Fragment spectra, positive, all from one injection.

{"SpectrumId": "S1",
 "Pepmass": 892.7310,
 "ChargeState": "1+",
 "peak_list": [[91.0536, 0.24, "C7H7+"], [93.0693, 0.41, "C7H9+"], [95.0850, 0.57, "C7H11+"], [97.1005, 0.14, "C7H13+"], [105.0694, 0.17, "C8H9+"], [107.0850, 0.37, "C8H11+"], [109.1007, 0.34, "C8H13+"], [119.0852, 0.23, "C9H11+"], [121.1008, 0.38, "C9H13+"], [123.1164, 0.23, "C9H15+"], [131.0851, 0.21, "C10H11+"], [133.1007, 0.32, "C10H13+"], [135.1164, 0.40, "C10H15+"], [137.1322, 0.11, "C10H17+"], [145.1008, 0.20, "C11H13+"], [147.1166, 0.29, "C11H15+"], [149.1323, 0.19, "C11H17+"], [159.1160, 0.20, "C12H15+"], [161.1320, 0.30, "C12H17+"], [163.1475, 0.22, "C12H19+"], [173.1320, 0.15, "C13H17+"], [175.1479, 0.17, "C13H19+"], [259.2048, 0.38, "C18H27O+"], [263.2365, 0.17, "C18H31O+"], [294.3147, 0.56, "C20H40N+"], [312.3252, 0.98, "C20H42NO+"], [330.3356, 0.28, "C20H44NO2+"], [337.2741, 0.14, "C21H37O3+"], [573.4786, 0.13], [595.4714, 0.57, "C39H63O4+"], [596.4720, 0.11], [597.4768, 0.18], [599.5014, 0.52, "C39H67O4+"], [856.8427, 0.43], [874.8555, 1.00], [892.7305, 0.20, "precursor"]]}
Call: Ion formula C57H98NO6+; adduct and structure open. Likely class: Glycerolipids. RT 26.0 min.

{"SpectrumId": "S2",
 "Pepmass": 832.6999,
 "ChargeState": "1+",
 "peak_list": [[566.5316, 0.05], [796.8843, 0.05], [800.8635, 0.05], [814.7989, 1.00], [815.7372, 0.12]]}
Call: Best ion formula, uncertain: C51H94NO7+. This ion alone may not settle the call. RT 26.0 min.

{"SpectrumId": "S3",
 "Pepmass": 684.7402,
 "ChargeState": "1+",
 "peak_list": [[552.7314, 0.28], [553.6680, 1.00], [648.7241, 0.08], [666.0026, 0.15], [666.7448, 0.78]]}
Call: Reads as inorganic or metal-containing ion. RT 25.7 min.

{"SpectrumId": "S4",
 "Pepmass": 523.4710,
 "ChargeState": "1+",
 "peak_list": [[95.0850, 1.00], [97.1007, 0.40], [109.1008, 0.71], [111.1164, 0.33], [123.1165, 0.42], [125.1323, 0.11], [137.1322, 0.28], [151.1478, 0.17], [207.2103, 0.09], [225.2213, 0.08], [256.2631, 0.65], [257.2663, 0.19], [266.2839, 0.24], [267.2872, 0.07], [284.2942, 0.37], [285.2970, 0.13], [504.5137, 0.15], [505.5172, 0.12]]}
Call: Low-mass fragments fit 151.1478 C11H19+, 137.1322 C10H17+, 125.1323 C9H17+, 123.1165 C9H15+, 111.1164 C8H15+, 109.1008 C8H13+, 97.1007 C7H13+, 95.0850 C7H11+. RT 21.9 min.

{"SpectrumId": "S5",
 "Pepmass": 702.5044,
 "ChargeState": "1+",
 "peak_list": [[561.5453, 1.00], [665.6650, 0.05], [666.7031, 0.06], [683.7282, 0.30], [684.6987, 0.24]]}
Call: A weak lead: PC 30:2, C38H72NO8P, [M+H]+. RT 18.6 min.

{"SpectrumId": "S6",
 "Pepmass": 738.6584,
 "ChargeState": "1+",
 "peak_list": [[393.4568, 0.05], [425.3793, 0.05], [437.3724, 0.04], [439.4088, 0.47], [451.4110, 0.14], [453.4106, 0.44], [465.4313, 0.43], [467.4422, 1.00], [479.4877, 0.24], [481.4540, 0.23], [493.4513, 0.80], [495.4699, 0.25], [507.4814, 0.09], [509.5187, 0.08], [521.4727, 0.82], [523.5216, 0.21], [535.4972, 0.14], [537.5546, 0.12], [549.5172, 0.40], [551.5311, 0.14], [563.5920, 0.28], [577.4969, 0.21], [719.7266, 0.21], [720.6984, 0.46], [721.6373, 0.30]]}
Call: Best ion formula, uncertain: C45H88NO6+. RT 26.3 min.

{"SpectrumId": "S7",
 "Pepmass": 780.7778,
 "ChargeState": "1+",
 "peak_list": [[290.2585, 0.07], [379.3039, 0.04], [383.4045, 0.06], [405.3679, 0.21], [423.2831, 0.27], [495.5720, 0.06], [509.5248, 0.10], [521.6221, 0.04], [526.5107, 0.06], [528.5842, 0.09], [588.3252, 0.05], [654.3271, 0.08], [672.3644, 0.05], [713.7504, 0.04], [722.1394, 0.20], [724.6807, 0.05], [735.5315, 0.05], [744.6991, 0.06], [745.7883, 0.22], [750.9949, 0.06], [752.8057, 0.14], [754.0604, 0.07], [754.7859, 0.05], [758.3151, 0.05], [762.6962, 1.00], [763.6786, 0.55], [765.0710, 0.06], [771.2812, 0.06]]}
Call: Best ion formula, uncertain: C50H102NO4+. A better scan would help confirm this. RT 29.2 min.

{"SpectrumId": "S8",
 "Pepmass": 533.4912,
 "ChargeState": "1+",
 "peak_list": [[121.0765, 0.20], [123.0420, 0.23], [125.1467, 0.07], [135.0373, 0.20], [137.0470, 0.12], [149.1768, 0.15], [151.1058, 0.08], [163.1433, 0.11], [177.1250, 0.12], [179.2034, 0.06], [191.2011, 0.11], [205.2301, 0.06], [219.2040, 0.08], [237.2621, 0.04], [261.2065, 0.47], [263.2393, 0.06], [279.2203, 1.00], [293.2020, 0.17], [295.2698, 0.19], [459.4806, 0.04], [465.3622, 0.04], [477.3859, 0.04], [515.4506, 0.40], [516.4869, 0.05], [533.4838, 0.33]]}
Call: Best ion formula, uncertain: C35H65O3+. A better scan would help confirm this. Some main peaks are unassigned, so the spectrum may be mixed. RT 28.5 min.

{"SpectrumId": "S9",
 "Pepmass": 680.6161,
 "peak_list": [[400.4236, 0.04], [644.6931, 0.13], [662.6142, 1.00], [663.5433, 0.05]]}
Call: Best ion formula, uncertain: C42H82NO5+. RT 23.6 min.

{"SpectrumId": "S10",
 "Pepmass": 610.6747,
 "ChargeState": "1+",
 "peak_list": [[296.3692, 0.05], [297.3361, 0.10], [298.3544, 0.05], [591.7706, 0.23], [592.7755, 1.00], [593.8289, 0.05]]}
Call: Reads as inorganic or metal-containing ion. RT 27.5 min.

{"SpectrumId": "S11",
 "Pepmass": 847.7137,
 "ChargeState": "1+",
 "peak_list": [[95.0850, 0.10, "C7H11+"], [97.1007, 0.10, "C7H13+"], [109.1008, 0.07, "C8H13+"], [111.1164, 0.07, "C8H15+"], [123.1165, 0.07, "C9H15+"], [135.0802, 0.43, "C9H11O+"], [151.0751, 0.72, "C9H11O2+"], [165.0908, 0.15, "C10H13O2+"], [167.0701, 0.20, "C9H11O3+"], [175.1113, 0.30, "C12H15O+"], [177.0907, 0.17, "C11H13O2+"], [191.1061, 0.21, "C12H15O2+"], [205.1220, 0.19, "C13H17O2+"], [217.1223, 0.07, "C14H17O2+"], [283.1323, 0.11, "C18H19O3+"], [285.1115, 0.39, "C17H17O4+"], [294.3154, 0.06], [299.1270, 0.19, "C18H19O4+"], [301.1425, 0.11, "C18H21O4+"], [315.1218, 0.12, "C18H19O5+"], [326.3410, 0.28], [327.3444, 0.16], [344.3510, 0.09], [357.3143, 0.06, "C25H41O+"], [400.3691, 0.96, "C28H48O+•"], [401.3448, 0.07], [413.3429, 0.06], [415.3562, 0.22, "C28H47O2+"], [551.4106, 0.10], [563.4087, 0.44, "C37H55O4+"], [605.4561, 0.07, "C40H61O4+"], [797.7925, 0.26], [811.6973, 0.06, "C56H91O3+ (loss of 2 H2O)"], [815.8027, 0.67], [819.6613, 0.05], [829.8069, 1.00]]}
Call: C56H95O5+; most likely C56H94O5 as [M+H]+. No structure assigned. Likely class: Prenol lipids. RT 26.3 min.

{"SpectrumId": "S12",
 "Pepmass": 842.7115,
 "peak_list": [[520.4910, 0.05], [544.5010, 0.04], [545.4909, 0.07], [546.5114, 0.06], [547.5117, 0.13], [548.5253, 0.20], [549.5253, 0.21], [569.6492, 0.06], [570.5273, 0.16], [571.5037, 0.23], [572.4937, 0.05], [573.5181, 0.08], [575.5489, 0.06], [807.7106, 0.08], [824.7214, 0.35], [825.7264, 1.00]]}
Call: Ion formula C53H94NO6+; adduct and structure open. What was isolated is the M+2 isotope of that ion. RT 26.1 min.

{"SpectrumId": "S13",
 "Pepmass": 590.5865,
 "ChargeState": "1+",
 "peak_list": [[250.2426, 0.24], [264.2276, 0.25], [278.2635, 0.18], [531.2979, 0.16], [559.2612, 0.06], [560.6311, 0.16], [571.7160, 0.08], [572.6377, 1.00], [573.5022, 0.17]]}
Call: Ion formula C39H76NO2+; adduct and structure open. A better scan would help confirm this. Some main peaks are unassigned, so the spectrum may be mixed. RT 24.3 min.

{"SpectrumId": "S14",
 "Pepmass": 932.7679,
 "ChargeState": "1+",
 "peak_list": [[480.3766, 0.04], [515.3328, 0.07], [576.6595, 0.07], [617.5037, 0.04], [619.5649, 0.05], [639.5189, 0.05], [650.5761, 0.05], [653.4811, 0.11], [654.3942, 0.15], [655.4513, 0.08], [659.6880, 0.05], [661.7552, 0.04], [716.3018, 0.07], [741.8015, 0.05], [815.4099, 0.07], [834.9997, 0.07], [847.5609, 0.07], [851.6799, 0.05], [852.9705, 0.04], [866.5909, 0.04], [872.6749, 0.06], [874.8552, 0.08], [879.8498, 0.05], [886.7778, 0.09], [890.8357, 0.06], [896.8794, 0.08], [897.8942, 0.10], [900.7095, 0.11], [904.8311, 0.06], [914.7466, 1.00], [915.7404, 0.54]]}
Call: Best ion formula, uncertain: C60H102NO6+. RT 18.8 min.

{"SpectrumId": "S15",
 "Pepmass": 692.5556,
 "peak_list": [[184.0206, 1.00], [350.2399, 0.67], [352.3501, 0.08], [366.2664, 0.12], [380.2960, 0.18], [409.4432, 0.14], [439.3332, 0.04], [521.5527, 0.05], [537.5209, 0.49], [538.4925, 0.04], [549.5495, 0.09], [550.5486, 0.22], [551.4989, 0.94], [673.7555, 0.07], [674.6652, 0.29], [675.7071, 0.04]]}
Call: Ion formula C38H79NO7P+; adduct and structure open. A better scan would help confirm this. RT 19.5 min.

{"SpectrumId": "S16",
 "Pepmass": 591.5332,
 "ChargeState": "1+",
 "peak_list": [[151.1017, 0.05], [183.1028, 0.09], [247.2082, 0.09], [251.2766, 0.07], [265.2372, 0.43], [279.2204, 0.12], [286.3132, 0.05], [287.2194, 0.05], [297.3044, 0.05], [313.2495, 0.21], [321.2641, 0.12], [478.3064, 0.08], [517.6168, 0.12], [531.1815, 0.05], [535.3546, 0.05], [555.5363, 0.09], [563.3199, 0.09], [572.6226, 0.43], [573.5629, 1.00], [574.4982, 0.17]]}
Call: Ion formula C38H71O4+; adduct and structure open. A better scan would help confirm this. RT 18.4 min.

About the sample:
Source given for the study: soil microbial community
Instrument: LTQ Orbitrap Velos Pro
This injection: method: LC-MS/MS positive mode, reversed-phase lipidomics; time: 180 min after wet-up; material: arid grassland soil; treatment: rewetting with water to 19% gravimetric water
Dataset: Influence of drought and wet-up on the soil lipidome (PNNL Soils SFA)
